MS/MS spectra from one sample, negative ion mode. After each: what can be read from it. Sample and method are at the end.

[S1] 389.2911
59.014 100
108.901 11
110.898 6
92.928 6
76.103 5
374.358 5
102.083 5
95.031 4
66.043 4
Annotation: Composition C21H41O6-; not identified further. A better scan would help confirm this. Estimated probability 0.94. Retention time: 22.4 min. Collision energy 35.

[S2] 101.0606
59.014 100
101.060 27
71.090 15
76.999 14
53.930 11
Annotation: Best ion formula, uncertain: C5H9O2-. Estimated probability 0.64. Retention time: 22.4 min. Collision energy 35.

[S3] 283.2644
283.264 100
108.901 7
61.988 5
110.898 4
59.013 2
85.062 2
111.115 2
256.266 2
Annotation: Best ion formula, uncertain: C18H35O2-. Retention time: 22.4 min. Collision energy 35.

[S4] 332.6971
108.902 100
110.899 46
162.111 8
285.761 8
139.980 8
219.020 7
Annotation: Reads as inorganic or metal-containing ion. Estimated probability 0.65. Retention time: 22.4 min. Collision energy 35.

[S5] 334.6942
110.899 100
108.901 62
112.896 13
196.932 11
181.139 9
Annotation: Reads as inorganic or metal-containing ion. Estimated probability 0.80. Retention time: 22.4 min. Collision energy 35.

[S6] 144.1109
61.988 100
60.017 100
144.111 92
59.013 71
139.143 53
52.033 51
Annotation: Composition C8H15O2-; not identified further. The selected precursor is its M+1 isotope peak. Retention time: 22.4 min. Collision energy 35.

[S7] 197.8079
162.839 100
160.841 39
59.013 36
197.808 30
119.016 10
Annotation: Reads as inorganic or metal-containing ion. Estimated probability 0.80. Retention time: 22.3 min. Collision energy 35.

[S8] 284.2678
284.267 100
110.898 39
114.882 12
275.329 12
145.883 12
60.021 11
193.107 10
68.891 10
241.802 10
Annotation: Best ion formula, uncertain: C18H35O2-. The selected precursor is its M+1 isotope peak. Retention time: 22.4 min. Collision energy 35.

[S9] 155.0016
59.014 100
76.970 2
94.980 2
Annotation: Best ion formula, uncertain: C3H7O5S-. This spectrum alone may not be enough to confirm it. Estimated probability 0.83. Retention time: 22.4 min. Collision energy 35.
Candidates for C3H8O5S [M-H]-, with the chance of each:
- 45% LLQ, O=S(=O)(O)CC(O)CO
- 3% 2,2-dihydroxypropane-1-sulfonic acid, CC(O)(O)CS(=O)(=O)O
- 52% none of these

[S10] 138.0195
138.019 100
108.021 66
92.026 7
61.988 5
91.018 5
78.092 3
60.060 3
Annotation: C6H4NO3-; most likely C6H5NO3 as [M-H]-. No structure assigned. Retention time: 22.4 min. Collision energy 35.

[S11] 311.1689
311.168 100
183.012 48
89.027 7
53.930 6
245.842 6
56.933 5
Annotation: C17H27O3S-; most likely C17H28O3S as [M-H]-. No structure assigned. Estimated probability 0.73. Retention time: 22.3 min. Collision energy 35.
Candidates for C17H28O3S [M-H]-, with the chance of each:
- 28% C11-LAS, CCCCCCC(CCCC)c1ccc(S(=O)(=O)O)cc1
- 10% 4-undecan-3-ylbenzenesulfonic acid, CCCCCCCCC(CC)c1ccc(S(=O)(=O)O)cc1
- 5% 4-undecylbenzenesulfonic acid, CCCCCCCCCCCc1ccc(S(=O)(=O)O)cc1
- 57% none of these

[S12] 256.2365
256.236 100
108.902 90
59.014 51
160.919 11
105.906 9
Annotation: Composition C16H31O2-; not identified further. The selected precursor is its M+1 isotope peak. Retention time: 22.4 min. Collision energy 35.

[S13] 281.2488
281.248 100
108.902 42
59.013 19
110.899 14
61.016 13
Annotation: Best ion formula, uncertain: C18H33O2-. Retention time: 22.4 min. Collision energy 35.

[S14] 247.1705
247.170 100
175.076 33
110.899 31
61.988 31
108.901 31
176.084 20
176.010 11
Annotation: Best ion formula, uncertain: C16H23O2-. Retention time: 22.3 min. Collision energy 35.

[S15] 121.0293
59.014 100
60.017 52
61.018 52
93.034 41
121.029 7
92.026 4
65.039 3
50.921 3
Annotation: C7H5O2-; most likely C7H6O2 as [M-H]-. No structure assigned. Retention time: 22.4 min. Collision energy 35.

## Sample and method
Organism or sample type: Vibrio cholerae
Mass spectrometer: Thermo Fusion Orbitrap
Study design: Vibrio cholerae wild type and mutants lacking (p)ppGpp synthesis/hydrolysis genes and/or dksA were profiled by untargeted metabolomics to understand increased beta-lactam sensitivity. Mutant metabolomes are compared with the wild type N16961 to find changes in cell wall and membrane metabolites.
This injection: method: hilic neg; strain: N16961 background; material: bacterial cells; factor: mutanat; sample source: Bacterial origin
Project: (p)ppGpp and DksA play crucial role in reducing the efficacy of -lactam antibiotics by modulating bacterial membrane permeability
